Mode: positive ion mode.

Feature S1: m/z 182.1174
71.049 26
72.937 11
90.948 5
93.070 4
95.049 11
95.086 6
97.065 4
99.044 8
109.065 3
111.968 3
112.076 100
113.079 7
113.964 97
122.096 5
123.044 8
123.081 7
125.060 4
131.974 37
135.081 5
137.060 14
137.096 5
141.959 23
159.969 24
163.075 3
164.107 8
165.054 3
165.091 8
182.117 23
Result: C10H16NO2+; most likely C10H15NO2 as [M+H]+. No structure assigned. Much of the strong signal is not assigned to this ion. Observed at 43 s.

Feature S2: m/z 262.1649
57.070 8 C4H9+
59.050 14 C3H7O+
71.049 9 C4H7O+ loss of C8H17NO4
73.029 7 C3H5O2+ loss of C9H19NO3
86.097 94 C5H12N+ loss of C7H12O5
87.044 100 C4H7O2+ loss of C8H17NO3
88.039 54 C3H6NO2+ loss of C9H18O3
123.044 7 C7H7O2+ loss of C5H17NO3
127.076 8 C7H11O2+ loss of C5H13NO3
128.107 21 C7H14NO+ loss of C5H10O4
132.102 82 C6H14NO2+ loss of C6H10O3
144.102 34 C7H14NO2+ loss of C5H10O3
149.012 16
174.113 23 C8H16NO3+ loss of C4H8O2
187.027 54
189.043 8
197.049 8
198.149 40 C11H20NO2+ loss of CH2O2 + H2O
199.097 23 C10H15O4+ loss of C2H9NO
205.039 22
215.059 65
216.159 23 C11H22NO3+ loss of CH2O2
226.143 31 C12H20NO3+ loss of 2 H2O
227.092 9
233.070 22
244.154 33 C12H22NO4+ loss of H2O
245.070 16
262.162 38
Result: C12H24NO5+; most likely C12H23NO5 as [M+H]+. No structure assigned. Observed at 49 s.

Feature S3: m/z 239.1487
59.050 4 C3H7O+ loss of C7H16O5
73.029 6 C3H5O2+ loss of C7H18O4
89.060 100 C4H9O2+ loss of C6H14O4
90.063 4
105.034 8 C7H5O+ loss of C3H18O5
107.070 3
133.086 39 C6H13O3+ loss of C4H10O3
162.091 4
163.075 8
170.081 3
177.112 4
195.123 13 C8H19O5+ loss of C2H4O
239.148 7 C10H23O6+ precursor
Result: Tentatively pentaethylene glycol, OCCOCCOCCOCCOCCO (C10H22O6, [M+H]+). Observed at 52 s.
Ranked candidates for C10H22O6 [M+H]+: pentaethylene glycol, OCCOCCOCCOCCOCCO, p=0.59; something else, p=0.41

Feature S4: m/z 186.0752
55.935 30
79.054 26 C6H7+ loss of C2H5NO4
81.070 38 C6H9+ loss of C2H3NO4
84.045 42 C4H6NO+ loss of C4H6O3
84.960 79
85.029 40 C4H5O2+ loss of C4H7NO2
85.065 21 C5H9O+ loss of C3H3NO3
93.070 29 C7H9+ loss of CH3NO4
95.086 27 C7H11+ loss of CHNO4
97.065 26 C6H9O+ loss of C2H3NO3
107.049 22 C7H7O+ loss of CH5NO3
109.065 34 C7H9O+ loss of CH3NO3
121.065 68
123.080 53
123.945 21
125.060 51 C7H9O2+ loss of CH3NO2
126.055 100 C6H8NO2+ loss of C2H4O2
126.091 21
128.951 23
139.075 28
140.070 34 C7H10NO2+ loss of CH2O2
141.091 20
143.997 23
149.060 38
151.076 21
163.940 42
181.951 27
186.076 27 C8H12NO4+ precursor
Result: Ion formula probably C8H12NO4+. Observed at 44 s.

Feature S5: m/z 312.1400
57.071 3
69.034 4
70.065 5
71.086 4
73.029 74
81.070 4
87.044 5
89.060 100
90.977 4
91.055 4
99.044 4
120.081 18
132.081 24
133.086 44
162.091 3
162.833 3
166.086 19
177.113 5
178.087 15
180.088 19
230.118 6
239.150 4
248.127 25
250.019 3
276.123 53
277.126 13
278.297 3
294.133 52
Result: Small ions: 132.081 C9H10N+, 120.081 C8H10N+, 89.060 C4H9O2+, 73.029 C3H5O2+, 70.065 C4H8N+. Possible markers: 120.081 (phenylalanine immonium), 89.060 (polyethylene glycol unit). Formula candidates: C13H23NNaO6+ 0.27. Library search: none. Observed at 50 s.

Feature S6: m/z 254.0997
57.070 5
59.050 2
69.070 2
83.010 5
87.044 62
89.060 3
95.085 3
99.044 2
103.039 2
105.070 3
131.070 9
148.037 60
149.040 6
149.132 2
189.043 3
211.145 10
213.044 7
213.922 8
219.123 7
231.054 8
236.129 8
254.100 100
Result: Small ions: 87.044 C4H7O2+, 57.070 C4H9+. Formula candidates: C10H15F3NO3+ 0.08. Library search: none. Observed at 52 s.

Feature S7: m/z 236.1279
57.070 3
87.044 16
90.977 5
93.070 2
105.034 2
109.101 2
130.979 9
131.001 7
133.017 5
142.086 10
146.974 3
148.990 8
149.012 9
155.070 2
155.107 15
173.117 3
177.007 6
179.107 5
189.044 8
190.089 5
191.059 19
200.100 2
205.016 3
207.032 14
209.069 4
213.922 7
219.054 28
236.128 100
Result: Ion formula probably C13H18NO3+. This scan alone may not settle the call. Observed at 45 s.

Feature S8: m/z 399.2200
71.086 12 C5H11+
73.029 94 C3H5O2+
85.102 3
89.060 100 C4H9O2+
90.063 3
111.044 7 C6H7O2+
129.055 3
133.086 49 C6H13O3+
140.068 48
177.113 7 C8H17O4+
213.109 3
223.195 3
232.964 4
260.960 5
278.970 4
280.225 3
Result: C17H35O10+; most likely C17H34O10 as [M+H]+. No structure assigned. This scan alone may not settle the call. Observed at 49 s.
Ranked candidates for C17H34O10 [M+H]+: O=COCCOCCOCCOCCOCCOCCOCCOCCO (in silico), p=0.12; O=C(O)CCOCCOCCOCCOCCOCCOCCOCCO, p=0.11; something else, p=0.77

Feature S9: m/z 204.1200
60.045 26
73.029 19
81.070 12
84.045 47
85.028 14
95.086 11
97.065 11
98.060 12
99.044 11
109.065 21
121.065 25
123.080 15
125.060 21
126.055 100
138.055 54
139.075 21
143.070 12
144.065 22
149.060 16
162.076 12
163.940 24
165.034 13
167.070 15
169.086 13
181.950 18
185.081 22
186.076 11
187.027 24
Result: Small ions: 144.065 C6H10NO3+. Formula: undetermined. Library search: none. Observed at 45 s.

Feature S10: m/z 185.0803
55.018 26 C3H3O+ loss of C6H10O3
79.054 32 C6H7+ loss of C3H6O4
84.045 43
84.960 91
85.029 46 C4H5O2+ loss of C5H8O2
85.065 37 C5H9O+ loss of C4H4O3
87.044 20 C4H7O2+ loss of C5H6O2
93.070 39 C7H9+ loss of C2H4O4
97.065 34 C6H9O+ loss of C3H4O3
98.060 58
107.049 29 C7H7O+ loss of C2H6O3
107.086 25 C8H11+ loss of CH2O4
109.065 51 C7H9O+ loss of C2H4O3
111.080 19 C7H11O+ loss of C2H2O3
113.096 20 C7H13O+ loss of C2O3
117.980 19
121.065 85 C8H9O+ loss of CH2O2 + H2O
125.060 51 C7H9O2+ loss of C2H4O2
125.097 19
126.055 100
126.091 53
138.091 24
139.075 43 C8H11O2+ loss of CH2O2
149.060 53 C9H9O2+ loss of 2 H2O
166.086 34
167.070 28 C9H11O3+ loss of H2O
167.106 29
185.080 24 C9H13O4+ precursor
Result: Ion formula C9H13O4+; adduct and structure open. Observed at 46 s.

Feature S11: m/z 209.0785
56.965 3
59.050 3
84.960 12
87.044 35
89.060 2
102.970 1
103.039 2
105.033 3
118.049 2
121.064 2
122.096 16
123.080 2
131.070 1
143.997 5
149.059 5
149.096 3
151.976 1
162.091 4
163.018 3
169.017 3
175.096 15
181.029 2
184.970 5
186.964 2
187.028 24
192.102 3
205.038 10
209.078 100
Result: Ion formula C9H14NaO4+; adduct and structure open. Another ion of the same compound would help confirm this. Observed at 48 s.

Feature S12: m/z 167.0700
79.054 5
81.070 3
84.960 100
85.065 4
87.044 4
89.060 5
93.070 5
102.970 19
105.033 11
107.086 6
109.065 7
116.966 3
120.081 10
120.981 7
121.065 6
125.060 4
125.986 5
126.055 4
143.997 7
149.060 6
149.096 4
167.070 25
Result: Small ions: 107.086 C8H11+, 89.060 C4H9O2+. Formula: undetermined. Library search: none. Observed at 45 s.

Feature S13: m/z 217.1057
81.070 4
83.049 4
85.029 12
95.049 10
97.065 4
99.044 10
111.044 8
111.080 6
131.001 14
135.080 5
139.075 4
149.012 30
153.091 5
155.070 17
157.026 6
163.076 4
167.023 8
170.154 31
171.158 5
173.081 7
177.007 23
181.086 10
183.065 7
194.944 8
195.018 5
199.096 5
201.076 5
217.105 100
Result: Ion formula probably C9H14N4NaO+. This scan alone may not settle the call. Observed at 47 s.

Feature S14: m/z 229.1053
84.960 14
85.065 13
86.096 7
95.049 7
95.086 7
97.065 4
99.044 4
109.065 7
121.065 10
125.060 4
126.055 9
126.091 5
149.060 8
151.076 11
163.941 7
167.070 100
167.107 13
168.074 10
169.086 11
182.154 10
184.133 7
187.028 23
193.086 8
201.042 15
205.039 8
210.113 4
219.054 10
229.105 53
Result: Small ions: 86.096 C5H12N+. Formula: undetermined. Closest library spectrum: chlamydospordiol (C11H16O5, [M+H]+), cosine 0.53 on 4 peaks; too weak to name it. Observed at 48 s.

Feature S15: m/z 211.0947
87.044 13 C4H7O2+ loss of C7H8O2
89.060 11 C4H9O2+ loss of C7H6O2
95.049 3
105.034 55 C7H5O+ loss of C4H10O3
106.037 5
110.060 4
133.086 5
149.060 100 C9H9O2+ loss of C2H6O2
150.063 10
164.107 4
167.071 4 C9H11O3+ loss of C2H4O
175.097 5
187.027 7
192.101 4
195.123 7
211.093 35
Result: Tentatively 2-(2-Hydroxyethoxy)ethyl benzoate, O=C(OCCOCCO)c1ccccc1 (C11H14O4, [M+H]+). This scan alone may not settle the call. Observed at 43 s.
Ranked candidates for C11H14O4 [M+H]+: 2-(2-Hydroxyethoxy)ethyl benzoate, O=C(OCCOCCO)c1ccccc1, p=0.60; something else, p=0.40

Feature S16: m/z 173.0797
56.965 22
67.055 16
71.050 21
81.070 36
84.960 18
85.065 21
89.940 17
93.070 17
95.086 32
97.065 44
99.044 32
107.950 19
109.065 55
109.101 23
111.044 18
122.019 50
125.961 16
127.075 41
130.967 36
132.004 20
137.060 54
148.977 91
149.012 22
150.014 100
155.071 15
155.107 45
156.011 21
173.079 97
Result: Precursor loses 2 H2O to 137.060, CH2O2 to 127.075, CH2O2 + H2O to 109.065. Small ions: 95.086 C7H11+, 93.070 C7H9+, 81.070 C6H9+, 67.055 C5H7+. Formula: undetermined. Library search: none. Observed at 51 s.

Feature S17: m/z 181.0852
59.050 11 C3H7O+ loss of C7H6O2
71.049 28 C4H7O+ loss of C6H6O2
79.054 8 C6H7+ loss of C4H6O3
93.070 12 C7H9+ loss of C3H4O3
95.049 17 C6H7O+ loss of C4H6O2
97.065 5 C6H9O+ loss of C4H4O2
99.044 28 C5H7O2+ loss of C5H6O
103.075 14
105.034 12 C7H5O+ loss of C3H8O2
107.085 9 C8H11+ loss of C2H2O3
111.044 9 C6H7O2+ loss of C4H6O
111.968 17
112.076 100
121.065 23 C8H9O+ loss of C2H4O2
121.101 5
122.097 7
123.044 26 C7H7O2+ loss of C3H6O
129.979 6
135.081 32 C9H11O+ loss of CH2O2
136.076 6
137.060 10 C8H9O2+ loss of C2H4O
139.075 16 C8H11O2+ loss of C2H2O
139.982 5
140.034 5
153.005 5
163.075 30 C10H11O2+ loss of H2O
164.107 12
181.085 41 C10H13O3+ precursor
Result: Ion formula probably C10H13O3+. This scan alone may not settle the call. Observed at 51 s.

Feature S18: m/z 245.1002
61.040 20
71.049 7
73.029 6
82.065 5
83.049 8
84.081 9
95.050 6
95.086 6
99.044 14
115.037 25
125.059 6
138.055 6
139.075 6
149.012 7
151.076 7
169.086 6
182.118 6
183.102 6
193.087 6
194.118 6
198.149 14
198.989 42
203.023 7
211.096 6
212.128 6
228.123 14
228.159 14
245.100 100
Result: Small ions: 95.086 C7H11+, 84.081 C5H10N+, 82.065 C5H8N+, 73.029 C3H5O2+. Possible markers: 84.081 (lysine or pipecolate immonium). Formula: undetermined. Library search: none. Observed at 51 s.

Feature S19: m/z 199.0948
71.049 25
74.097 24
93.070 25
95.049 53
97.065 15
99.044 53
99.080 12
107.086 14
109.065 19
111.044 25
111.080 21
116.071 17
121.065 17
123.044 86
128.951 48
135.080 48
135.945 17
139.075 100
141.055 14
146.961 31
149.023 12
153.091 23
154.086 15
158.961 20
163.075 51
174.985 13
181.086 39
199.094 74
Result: Precursor loses C2H4O2 to 139.075. Small ions: 107.086 C8H11+, 93.070 C7H9+. Formula: undetermined. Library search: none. Observed at 52 s.

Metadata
Source: Homo sapiens
MS platform: Q Exactive
Extract: ethanol-water (9:1)
Method: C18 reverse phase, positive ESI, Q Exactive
Time: day 2
Keywords: SEED, untargeted metabolomics, fecal
